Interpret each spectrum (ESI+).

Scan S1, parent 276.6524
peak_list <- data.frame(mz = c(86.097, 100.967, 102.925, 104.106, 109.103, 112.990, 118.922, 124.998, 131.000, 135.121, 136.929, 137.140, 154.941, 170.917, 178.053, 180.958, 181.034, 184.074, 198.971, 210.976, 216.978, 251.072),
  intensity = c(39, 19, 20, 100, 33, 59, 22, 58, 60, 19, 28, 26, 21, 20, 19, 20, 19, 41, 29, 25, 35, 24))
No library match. No formula scored well. Retention 5.2 min.

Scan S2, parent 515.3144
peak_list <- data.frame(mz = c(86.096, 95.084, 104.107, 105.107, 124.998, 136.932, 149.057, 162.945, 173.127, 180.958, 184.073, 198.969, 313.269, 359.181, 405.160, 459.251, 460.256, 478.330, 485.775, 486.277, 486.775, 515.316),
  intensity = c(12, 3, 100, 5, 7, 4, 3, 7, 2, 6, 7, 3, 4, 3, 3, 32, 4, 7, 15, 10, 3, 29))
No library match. No formula scored well. Neutral losses: C4H8 to 459.251. Small ions: 104.107 C5H14NO+, 86.096 C5H12N+. Commonly read as 104.107 (choline), though other structures fit. Retention 5.2 min.

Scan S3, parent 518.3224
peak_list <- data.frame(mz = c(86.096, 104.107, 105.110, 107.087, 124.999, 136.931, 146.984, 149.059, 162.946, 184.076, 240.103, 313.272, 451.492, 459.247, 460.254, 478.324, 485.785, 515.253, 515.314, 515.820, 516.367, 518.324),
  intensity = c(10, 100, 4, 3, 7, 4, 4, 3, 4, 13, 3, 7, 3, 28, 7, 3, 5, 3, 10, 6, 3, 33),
  ion = c("C5H12N+", "C5H14NO+", NA, NA, NA, NA, "C4H4O4P+", NA, NA, "C12H10NO+", NA, "C19H37O3+", NA, "C21H41NaO7P+ (loss of C3H9N)", NA, NA, NA, NA, NA, NA, NA, "precursor"))
Tentatively the lipid LPC 16:0 (C24H50NO7P, [M+Na]+). Estimated probability 0.64. Retention 5.2 min.

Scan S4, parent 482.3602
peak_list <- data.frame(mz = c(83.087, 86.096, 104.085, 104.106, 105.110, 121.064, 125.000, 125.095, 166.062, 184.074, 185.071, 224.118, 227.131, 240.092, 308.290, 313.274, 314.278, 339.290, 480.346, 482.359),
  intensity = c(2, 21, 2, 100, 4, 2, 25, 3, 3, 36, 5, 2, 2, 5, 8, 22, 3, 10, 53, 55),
  ion = c(NA, "C5H12N+", NA, "C5H14NO+", NA, NA, "C2H6O4P+", NA, NA, NA, NA, NA, NA, NA, NA, "C19H37O3+", NA, NA, NA, "precursor"))
Probably LPC O-16:0, C24H52NO6P, as [M+H]+. Estimated probability 0.73. Retention 5.4 min.

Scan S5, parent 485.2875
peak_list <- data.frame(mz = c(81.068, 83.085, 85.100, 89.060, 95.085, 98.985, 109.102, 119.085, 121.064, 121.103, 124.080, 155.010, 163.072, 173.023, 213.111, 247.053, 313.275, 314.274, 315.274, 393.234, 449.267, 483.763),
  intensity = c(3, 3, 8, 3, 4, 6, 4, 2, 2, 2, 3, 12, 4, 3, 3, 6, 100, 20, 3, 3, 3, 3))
Tentatively the lipid LPG 16:0 (C22H45O9P, [M+H]+). Retention 5.5 min.

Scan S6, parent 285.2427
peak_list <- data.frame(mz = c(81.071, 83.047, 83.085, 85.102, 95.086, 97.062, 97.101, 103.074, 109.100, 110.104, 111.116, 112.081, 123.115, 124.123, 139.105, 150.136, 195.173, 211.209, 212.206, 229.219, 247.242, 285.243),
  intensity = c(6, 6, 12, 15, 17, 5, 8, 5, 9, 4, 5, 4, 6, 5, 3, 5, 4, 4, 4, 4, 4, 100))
Tentative composition C17H33O3+. Retention 5.8 min.

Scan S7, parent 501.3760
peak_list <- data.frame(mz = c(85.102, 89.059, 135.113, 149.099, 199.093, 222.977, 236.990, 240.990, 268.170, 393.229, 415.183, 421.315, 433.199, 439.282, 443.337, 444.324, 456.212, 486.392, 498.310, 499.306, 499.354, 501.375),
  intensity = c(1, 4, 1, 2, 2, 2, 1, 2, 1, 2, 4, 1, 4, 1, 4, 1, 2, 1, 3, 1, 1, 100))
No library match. No formula scored well. Retention 6.3 min.

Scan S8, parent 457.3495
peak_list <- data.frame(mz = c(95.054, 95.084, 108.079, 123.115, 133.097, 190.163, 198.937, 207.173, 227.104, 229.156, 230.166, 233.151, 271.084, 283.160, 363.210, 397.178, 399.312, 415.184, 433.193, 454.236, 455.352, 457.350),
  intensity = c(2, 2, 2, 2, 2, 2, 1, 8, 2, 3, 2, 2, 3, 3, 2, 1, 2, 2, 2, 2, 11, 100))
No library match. No formula scored well. Small ions: 133.097 C5H13N2O2+. Retention 6.3 min.

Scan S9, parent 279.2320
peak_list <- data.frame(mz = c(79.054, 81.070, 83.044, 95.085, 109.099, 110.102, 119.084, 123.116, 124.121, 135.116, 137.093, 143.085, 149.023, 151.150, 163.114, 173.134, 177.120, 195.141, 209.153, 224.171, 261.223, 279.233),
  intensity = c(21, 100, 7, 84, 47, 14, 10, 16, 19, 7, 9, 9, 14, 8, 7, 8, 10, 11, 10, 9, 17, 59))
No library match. No formula scored well. Small ions: 135.116 C10H15+, 123.116 C9H15+, 95.085 C7H11+, 81.070 C6H9+, 79.054 C6H7+. Retention 6.4 min.

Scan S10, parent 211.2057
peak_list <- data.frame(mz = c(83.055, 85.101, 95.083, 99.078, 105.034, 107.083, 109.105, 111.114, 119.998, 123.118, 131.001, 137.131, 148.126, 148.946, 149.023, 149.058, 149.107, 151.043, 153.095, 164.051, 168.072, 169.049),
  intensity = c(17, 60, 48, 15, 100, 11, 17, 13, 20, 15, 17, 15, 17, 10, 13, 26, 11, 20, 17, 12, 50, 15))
Tentative composition C14H27O+. Much of the strong signal is not assigned to this ion. Retention 6.5 min.

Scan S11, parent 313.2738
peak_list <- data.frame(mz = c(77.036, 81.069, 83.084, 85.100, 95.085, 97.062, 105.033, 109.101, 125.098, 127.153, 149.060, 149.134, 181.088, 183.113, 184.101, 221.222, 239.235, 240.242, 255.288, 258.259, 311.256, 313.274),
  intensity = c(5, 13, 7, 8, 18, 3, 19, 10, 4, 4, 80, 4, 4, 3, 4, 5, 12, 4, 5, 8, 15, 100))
The ion is C19H37O3+. Retention 6.6 min.

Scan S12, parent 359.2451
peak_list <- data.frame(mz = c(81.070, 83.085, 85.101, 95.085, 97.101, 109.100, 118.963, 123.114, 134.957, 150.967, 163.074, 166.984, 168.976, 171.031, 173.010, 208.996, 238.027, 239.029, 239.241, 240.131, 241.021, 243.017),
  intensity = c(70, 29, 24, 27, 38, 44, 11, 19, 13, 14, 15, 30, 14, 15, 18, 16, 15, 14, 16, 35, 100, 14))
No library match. No formula scored well. Small ions: 109.100 C8H13+, 97.101 C7H13+, 95.085 C7H11+, 85.101 C6H13+, 83.085 C6H11+, 81.070 C6H9+. Retention 6.6 min.

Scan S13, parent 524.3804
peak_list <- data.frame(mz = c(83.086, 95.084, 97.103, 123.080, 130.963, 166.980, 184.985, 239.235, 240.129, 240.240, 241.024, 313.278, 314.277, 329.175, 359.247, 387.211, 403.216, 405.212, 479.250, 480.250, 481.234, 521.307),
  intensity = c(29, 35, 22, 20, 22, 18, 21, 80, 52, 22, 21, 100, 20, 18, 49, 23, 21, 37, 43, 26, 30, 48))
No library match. No formula scored well. Small ions: 83.086 C6H11+. Retention 6.7 min.

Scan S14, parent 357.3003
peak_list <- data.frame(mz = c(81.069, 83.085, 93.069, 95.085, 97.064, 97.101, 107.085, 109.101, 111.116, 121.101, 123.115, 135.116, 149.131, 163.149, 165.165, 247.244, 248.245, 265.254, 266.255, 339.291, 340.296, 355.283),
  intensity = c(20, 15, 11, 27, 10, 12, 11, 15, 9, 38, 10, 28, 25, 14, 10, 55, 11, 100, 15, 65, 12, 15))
The ion is C21H41O4+. A better scan would help confirm this. Retention 6.8 min.

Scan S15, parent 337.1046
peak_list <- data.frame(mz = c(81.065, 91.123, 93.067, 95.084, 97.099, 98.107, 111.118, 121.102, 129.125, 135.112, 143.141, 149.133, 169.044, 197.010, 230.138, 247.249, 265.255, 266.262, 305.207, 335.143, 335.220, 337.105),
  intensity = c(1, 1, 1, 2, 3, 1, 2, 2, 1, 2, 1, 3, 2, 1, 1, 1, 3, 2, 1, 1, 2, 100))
Tentative composition C18H18NaO5+. Retention 6.8 min.

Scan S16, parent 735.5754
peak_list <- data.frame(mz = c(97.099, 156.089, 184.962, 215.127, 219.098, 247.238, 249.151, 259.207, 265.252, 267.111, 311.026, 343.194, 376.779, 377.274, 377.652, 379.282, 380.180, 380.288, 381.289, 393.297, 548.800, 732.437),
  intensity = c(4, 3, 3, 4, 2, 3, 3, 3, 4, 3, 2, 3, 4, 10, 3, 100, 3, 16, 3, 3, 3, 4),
  ion = c(NA, NA, NA, "C11H19O4+", NA, NA, NA, NA, "C18H33O+", NA, NA, NA, NA, NA, NA, NA, NA, NA, NA, NA, NA, NA))
Tentatively the lipid MG 18:1 (C21H40O4, [2M+Na]+). This ion alone may not settle the call. Estimated probability 0.69. Retention 6.8 min.

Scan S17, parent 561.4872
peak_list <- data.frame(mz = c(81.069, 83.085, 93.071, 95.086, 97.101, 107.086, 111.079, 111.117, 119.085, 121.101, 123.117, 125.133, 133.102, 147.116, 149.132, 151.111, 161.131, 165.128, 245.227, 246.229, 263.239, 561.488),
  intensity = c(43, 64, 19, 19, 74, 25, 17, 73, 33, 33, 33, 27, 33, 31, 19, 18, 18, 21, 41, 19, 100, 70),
  ion = c("C6H9+", "C6H11+", "C7H9+", "C7H11+", "C7H13+", "C8H11+", "C7H11O+", "C8H15+", "C9H11+", "C9H13+", "C9H15+", NA, "C10H13+", "C11H15+", "C11H17+", "C10H15O+", "C12H17+", NA, NA, NA, NA, "precursor"))
The ion is C36H65O4+. Class: Fatty Acyls. Estimated probability 1.00. Retention 6.9 min.

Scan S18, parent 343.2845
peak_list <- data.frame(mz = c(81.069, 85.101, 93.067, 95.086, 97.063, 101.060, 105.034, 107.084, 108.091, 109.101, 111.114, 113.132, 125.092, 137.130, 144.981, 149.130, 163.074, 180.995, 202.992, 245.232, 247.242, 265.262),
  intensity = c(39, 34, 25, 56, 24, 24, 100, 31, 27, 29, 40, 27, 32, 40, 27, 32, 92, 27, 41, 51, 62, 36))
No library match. No formula scored well. Small ions: 113.132 C8H17+, 109.101 C8H13+, 95.086 C7H11+, 85.101 C6H13+. Retention 6.9 min.

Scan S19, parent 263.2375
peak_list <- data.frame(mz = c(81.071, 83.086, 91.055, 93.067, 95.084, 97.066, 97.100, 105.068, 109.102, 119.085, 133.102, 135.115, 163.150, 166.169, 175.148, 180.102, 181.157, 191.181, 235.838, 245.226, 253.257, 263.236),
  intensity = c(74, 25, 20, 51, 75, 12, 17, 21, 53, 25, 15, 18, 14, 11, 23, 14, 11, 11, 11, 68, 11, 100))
The ion is C18H31O+. Possibly formed in the source. Retention 6.9 min.

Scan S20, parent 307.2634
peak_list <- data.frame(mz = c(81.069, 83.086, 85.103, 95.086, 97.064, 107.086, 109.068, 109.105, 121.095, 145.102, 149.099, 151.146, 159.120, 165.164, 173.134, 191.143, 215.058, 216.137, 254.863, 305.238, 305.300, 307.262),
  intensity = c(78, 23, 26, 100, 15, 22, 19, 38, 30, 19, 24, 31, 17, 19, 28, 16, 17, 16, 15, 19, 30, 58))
The ion is C20H35O2+. Much of the strong signal is not assigned to this ion. Retention 7.1 min.

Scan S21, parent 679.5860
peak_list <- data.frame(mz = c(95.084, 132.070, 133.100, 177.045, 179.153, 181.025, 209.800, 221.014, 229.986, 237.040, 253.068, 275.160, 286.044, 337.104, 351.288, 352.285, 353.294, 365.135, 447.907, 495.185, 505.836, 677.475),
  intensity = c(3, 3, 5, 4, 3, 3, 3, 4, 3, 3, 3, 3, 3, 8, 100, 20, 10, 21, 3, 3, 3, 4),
  ion = c(NA, NA, "C10H13+", NA, NA, NA, NA, NA, NA, NA, NA, NA, NA, NA, "C22H39O3+", NA, NA, NA, NA, NA, NA, NA))
The ion is C40H80NaO6+. A better scan would help confirm this. Estimated probability 0.95. Retention 7.3 min.

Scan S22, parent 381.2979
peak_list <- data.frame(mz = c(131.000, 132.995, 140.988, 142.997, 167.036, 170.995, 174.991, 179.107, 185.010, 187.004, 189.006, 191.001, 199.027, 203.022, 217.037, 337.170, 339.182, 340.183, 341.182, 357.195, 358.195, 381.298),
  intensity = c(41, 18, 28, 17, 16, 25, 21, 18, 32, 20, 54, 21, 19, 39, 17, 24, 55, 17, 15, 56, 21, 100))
The ion is C21H42NaO4+. This ion alone may not settle the call. Much of the strong signal is not assigned to this ion. Retention 7.4 min.

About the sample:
Sample origin: Homo sapiens
Instrument: maXis
Treatment: antibiotic use within <1 month
Extract: 90% EtOH
Material: stool
Clinical group: born by C-section
Dataset: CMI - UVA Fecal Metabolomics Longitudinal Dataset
Tags: CMI, GNPS, Fecal, Metabolomics
